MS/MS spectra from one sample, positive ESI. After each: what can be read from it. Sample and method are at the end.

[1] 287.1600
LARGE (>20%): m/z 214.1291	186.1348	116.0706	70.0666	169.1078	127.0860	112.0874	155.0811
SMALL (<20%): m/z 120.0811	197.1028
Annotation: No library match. Formula: undetermined. Fragments with one fitting formula: 120.0811 C8H10N+, 116.0706 C5H10NO2+, 112.0874 C5H10N3+. Observed at 195 s.

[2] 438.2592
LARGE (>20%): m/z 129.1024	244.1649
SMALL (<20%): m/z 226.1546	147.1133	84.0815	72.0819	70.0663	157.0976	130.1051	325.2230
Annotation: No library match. Formula: undetermined. Fragments with one fitting formula: 147.1133 C6H15N2O2+, 84.0815 C5H10N+. Observed at 191 s.

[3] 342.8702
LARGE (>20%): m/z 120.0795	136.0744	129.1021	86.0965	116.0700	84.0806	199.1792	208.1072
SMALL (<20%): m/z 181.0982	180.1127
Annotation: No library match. Formula: undetermined. Fragments with one fitting formula: 86.0965 C5H12N+, 84.0806 C5H10N+. Observed at 200 s.

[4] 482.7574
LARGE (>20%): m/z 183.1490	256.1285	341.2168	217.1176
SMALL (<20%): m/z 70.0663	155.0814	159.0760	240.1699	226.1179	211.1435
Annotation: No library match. Formula: undetermined. Observed at 202 s.

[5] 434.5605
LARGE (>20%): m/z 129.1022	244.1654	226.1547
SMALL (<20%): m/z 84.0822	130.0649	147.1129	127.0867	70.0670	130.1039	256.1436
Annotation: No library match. Formula: undetermined. Fragments with one fitting formula: 147.1129 C6H15N2O2+, 130.0649 C9H8N+. Observed at 189 s.

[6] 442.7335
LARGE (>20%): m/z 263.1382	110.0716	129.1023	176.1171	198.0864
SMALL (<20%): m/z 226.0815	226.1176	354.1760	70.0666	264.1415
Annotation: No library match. Formula: undetermined. Fragments with one fitting formula: 110.0716 C5H8N3+. Observed at 194 s.

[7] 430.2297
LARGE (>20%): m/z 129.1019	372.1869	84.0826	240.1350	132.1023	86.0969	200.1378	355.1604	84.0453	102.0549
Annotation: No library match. Formula: undetermined. Fragments with one fitting formula: 102.0549 C4H8NO2+, 86.0969 C5H12N+, 84.0453 C4H6NO+. Observed at 190 s.

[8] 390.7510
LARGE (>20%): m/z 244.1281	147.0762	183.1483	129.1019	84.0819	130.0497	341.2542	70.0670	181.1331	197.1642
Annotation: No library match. Formula: undetermined. Fragments with one fitting formula: 147.0762 C5H11N2O3+, 130.0497 C5H8NO3+, 84.0819 C5H10N+. Observed at 205 s.

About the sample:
Source given for the study: food metagenome
Instrument: maXis
Extract: ethanol
Material: food and beverage
Method: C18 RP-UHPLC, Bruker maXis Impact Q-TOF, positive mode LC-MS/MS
Project: Global Foodomics dataset 3500
Tags: food
MassIVE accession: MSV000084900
